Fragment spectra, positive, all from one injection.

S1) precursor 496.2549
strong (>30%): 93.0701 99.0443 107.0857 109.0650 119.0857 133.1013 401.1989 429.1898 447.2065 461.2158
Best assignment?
Fragments: 119.0857 C9H11+, 107.0857 C8H11+. Ion C25H38NO9+, likely [M+NH4]+ of C25H34O9; structure open. tR 525 s.

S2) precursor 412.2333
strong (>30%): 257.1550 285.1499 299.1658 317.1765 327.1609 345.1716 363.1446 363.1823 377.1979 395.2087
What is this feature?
Ion C21H34NO7+, likely [M+NH4]+ of C21H30O7; structure open. tR 527 s.

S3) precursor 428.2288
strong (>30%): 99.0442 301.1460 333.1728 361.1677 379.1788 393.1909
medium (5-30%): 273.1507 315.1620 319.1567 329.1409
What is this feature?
Precursor loses H2O + NH3 to 393.1909. Composition C21H34NO8+; not identified further. This scan alone may not settle the call. tR 528 s.

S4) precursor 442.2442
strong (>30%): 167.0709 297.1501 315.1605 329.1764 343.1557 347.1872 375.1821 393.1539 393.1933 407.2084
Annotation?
Precursor loses H2O + NH3 to 407.2084. Ion C22H36NO8+, likely [M+NH4]+ of C22H32O8; structure open. tR 528 s.

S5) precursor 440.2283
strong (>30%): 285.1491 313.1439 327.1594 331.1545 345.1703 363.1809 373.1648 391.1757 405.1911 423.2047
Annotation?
Precursor loses H2O + NH3 to 405.1911. Ion C22H34NO8+, likely [M+NH4]+ of C22H30O8; structure open. This scan alone may not settle the call. tR 528 s.

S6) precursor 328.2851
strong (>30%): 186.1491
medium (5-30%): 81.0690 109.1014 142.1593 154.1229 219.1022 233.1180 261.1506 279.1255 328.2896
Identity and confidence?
Composition C19H38NO3+; not identified further. This scan alone may not settle the call. tR 530 s.

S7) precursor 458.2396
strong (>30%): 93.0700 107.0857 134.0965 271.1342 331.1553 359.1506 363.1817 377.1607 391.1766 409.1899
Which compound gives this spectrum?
Composition C22H36NO9+; not identified further. tR 530 s.

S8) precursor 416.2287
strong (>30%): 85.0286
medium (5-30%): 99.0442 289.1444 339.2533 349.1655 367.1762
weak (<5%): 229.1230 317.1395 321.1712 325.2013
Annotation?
Fragment formulas: 367.1762 C19H27O7+, 349.1655 C19H25O6+, 325.2013 C18H29O5+, 289.1444 C17H21O4+, 99.0442 C5H7O2+, 85.0286 C4H5O2+. Ion C20H34NO8+, likely [M+NH4]+ of C20H30O8; structure open. tR 531 s.

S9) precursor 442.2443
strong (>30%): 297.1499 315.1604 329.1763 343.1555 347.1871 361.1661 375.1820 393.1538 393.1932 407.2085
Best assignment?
Precursor loses H2O + NH3 to 407.2085. Fragments: 361.1661 C20H25O6+, 343.1555 C20H23O5+, 315.1604 C19H23O4+, 297.1499 C19H21O3+. Ion C22H36NO8+, likely [M+NH4]+ of C22H32O8; structure open. tR 534 s.

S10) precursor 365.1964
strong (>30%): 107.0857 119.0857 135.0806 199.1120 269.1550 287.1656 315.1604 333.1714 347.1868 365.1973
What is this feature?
Precursor loses H2O to 347.1868, CH4O to 333.1714. Ion C20H29O6+, likely [M+H]+ of C20H28O6; structure open. tR 536 s.

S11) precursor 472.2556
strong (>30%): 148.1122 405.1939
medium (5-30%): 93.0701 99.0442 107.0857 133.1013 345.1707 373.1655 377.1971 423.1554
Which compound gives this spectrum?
Best ion formula, uncertain: C23H38NO9+. Another ion of the same compound would help confirm this. tR 538 s.

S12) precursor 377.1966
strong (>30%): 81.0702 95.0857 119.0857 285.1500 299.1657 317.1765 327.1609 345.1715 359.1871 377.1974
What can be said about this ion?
Precursor loses H2O to 359.1871, CH4O to 345.1715, C2H4O2 to 317.1765. Ion C21H29O6+, likely [M+H]+ of C21H28O6; structure open. Likely class: Prenol lipids. tR 539 s.

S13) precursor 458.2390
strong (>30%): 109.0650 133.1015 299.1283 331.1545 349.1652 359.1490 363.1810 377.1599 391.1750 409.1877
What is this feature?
Fragment formulas: 391.1750 C21H27O7+, 377.1599 C20H25O7+, 363.1810 C20H27O6+, 359.1490 C20H23O6+, 349.1652 C19H25O6+, 331.1545 C19H23O5+. Ion C22H36NO9+, likely [M+NH4]+ of C22H32O9; structure open. tR 540 s.

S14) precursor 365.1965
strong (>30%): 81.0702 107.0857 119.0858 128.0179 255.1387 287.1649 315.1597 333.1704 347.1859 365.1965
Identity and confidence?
Precursor loses H2O to 347.1859, CH4O to 333.1704. Ion C20H29O6+, likely [M+H]+ of C20H28O6; structure open. tR 542 s.

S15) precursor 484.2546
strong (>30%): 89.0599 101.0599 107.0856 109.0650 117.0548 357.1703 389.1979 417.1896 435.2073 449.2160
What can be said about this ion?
Main product ions: 117.0548 C5H9O3+, 89.0599 C4H9O2+. Ion C24H38NO9+, likely [M+NH4]+ of C24H34O9; structure open. tR 545 s.

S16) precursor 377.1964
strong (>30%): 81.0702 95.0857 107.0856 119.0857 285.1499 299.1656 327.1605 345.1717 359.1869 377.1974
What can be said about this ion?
Precursor loses H2O to 359.1869. Peaks explained: 359.1869 C21H27O5+, 327.1605 C20H23O4+, 285.1499 C18H21O3+, 95.0857 C7H11+. Ion C21H29O6+, likely [M+H]+ of C21H28O6; structure open. Likely class: Prenol lipids. tR 546 s.

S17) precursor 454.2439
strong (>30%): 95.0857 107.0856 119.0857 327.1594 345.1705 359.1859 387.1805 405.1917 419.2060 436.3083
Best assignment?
Precursor loses H2O + NH3 to 419.2060. Ion C23H36NO8+, likely [M+NH4]+ of C23H32O8; structure open. tR 546 s.

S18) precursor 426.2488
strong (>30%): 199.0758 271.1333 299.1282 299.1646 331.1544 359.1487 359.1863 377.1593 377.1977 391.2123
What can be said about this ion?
Precursor loses H2O + NH3 to 391.2123. Ion C22H36NO7+, likely [M+NH4]+ of C22H32O7; structure open. tR 547 s.

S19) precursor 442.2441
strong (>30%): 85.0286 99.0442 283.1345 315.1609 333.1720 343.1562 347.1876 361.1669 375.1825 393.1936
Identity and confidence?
Ion C22H36NO8+, likely [M+NH4]+ of C22H32O8; structure open. This scan alone may not settle the call. tR 552 s.

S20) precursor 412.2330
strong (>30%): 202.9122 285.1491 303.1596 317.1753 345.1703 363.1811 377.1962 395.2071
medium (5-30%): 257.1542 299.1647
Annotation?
Precursor loses NH3 to 395.2071, H2O + NH3 to 377.1962. Fragments: 377.1962 C21H29O6+, 363.1811 C20H27O6+, 345.1703 C20H25O5+, 317.1753 C19H25O4+. Ion C21H34NO7+, likely [M+NH4]+ of C21H30O7; structure open. tR 554 s.

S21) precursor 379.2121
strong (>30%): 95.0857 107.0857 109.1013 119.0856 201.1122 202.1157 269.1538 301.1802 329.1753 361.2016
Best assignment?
Precursor loses H2O to 361.2016. Ion C21H31O6+, likely [M+H]+ of C21H30O6; structure open. tR 557 s.

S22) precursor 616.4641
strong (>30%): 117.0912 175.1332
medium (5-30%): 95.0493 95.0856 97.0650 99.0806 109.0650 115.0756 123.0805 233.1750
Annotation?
[M+NH4]+ of C30H62O11; probably PPG (10), CC(O)COC(C)COC(C)COC(C)COC(C)COC(C)COC(C)COC(C)COC(C)COC(C)CO or a near isomer. Likely class: Organooxygen compounds. tR 558 s.
Ranked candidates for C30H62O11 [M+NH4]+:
0.22 PPG (10), CC(O)COC(C)COC(C)COC(C)COC(C)COC(C)COC(C)COC(C)COC(C)COC(C)CO
0.78 none of these

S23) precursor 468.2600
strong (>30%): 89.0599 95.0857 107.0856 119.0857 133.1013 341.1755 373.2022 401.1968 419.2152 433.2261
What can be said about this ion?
Assigned ions: 401.1968 C23H29O6+, 133.1013 C10H13+, 119.0857 C9H11+, 89.0599 C4H9O2+. Ion C24H38NO8+, likely [M+NH4]+ of C24H34O8; structure open. tR 558 s.

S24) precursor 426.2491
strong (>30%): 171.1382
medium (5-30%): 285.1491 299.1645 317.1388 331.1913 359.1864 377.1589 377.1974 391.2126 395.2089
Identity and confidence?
Precursor loses H2O + NH3 to 391.2126. Ion C22H36NO7+, likely [M+NH4]+ of C22H32O7; structure open. tR 560 s.

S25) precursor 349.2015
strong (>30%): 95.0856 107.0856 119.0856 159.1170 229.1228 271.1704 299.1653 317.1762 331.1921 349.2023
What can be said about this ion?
Precursor loses H2O to 331.1921, CH4O to 317.1762. Peaks explained: 317.1762 C19H25O4+, 299.1653 C19H23O3+, 271.1704 C18H23O2+, 119.0856 C9H11+, 107.0856 C8H11+, 95.0856 C7H11+. Ion C20H29O5+, likely [M+H]+ of C20H28O5; structure open. tR 562 s.

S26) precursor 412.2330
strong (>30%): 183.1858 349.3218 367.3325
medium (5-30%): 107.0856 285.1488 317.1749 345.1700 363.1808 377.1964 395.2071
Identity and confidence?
Precursor loses NH3 to 395.2071, H2O + NH3 to 377.1964. Assigned ions: 363.1808 C20H27O6+, 345.1700 C20H25O5+. Ion C21H34NO7+, likely [M+NH4]+ of C21H30O7; structure open. tR 568 s.

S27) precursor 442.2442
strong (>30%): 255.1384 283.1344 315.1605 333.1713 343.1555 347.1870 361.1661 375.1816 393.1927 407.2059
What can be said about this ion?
Ion C22H36NO8+, likely [M+NH4]+ of C22H32O8; structure open. tR 570 s.

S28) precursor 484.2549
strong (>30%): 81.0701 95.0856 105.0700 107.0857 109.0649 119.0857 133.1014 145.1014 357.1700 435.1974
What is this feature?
Best ion formula, uncertain: C24H38NO9+. tR 574 s.

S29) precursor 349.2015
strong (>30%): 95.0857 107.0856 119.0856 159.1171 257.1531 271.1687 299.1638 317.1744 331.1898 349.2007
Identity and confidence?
Precursor loses CH4O to 317.1744. Ion C20H29O5+, likely [M+H]+ of C20H28O5; structure open. tR 575 s.

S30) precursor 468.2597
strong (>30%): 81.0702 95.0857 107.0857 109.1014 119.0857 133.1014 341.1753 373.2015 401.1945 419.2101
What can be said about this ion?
Fragment formulas: 341.1753 C21H25O4+, 107.0857 C8H11+, 95.0857 C7H11+, 81.0702 C6H9+. Ion C24H38NO8+, likely [M+NH4]+ of C24H34O8; structure open. tR 577 s.

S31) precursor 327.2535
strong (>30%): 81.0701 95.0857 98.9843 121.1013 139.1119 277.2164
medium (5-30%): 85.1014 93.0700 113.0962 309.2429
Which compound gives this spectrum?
Precursor loses H2O to 309.2429. Ion C19H35O4+, likely [M+H]+ of C19H34O4; structure open. Likely class: Fatty Acyls. tR 580 s.

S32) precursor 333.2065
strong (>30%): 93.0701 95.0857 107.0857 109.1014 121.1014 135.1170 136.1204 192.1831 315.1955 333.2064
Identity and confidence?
Precursor loses H2O to 315.1955. Ion C20H29O4+, likely [M+H]+ of C20H28O4; structure open. tR 585 s.

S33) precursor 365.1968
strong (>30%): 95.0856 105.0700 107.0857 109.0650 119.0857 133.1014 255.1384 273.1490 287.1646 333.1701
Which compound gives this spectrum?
Precursor loses CH4O to 333.1701. Best ion formula, uncertain: C20H29O6+. tR 585 s.

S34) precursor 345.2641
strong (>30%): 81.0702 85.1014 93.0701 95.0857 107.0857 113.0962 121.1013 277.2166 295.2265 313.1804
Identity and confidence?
Peaks explained: 277.2166 C18H29O2+, 121.1013 C9H13+, 113.0962 C7H13O+, 95.0857 C7H11+. A weak lead: FA 18:1;O3 methyl ester, C19H36O5, [M+H]+. tR 586 s.

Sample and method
Source given for the study: environmental samples
Instrument: Q Exactive
Study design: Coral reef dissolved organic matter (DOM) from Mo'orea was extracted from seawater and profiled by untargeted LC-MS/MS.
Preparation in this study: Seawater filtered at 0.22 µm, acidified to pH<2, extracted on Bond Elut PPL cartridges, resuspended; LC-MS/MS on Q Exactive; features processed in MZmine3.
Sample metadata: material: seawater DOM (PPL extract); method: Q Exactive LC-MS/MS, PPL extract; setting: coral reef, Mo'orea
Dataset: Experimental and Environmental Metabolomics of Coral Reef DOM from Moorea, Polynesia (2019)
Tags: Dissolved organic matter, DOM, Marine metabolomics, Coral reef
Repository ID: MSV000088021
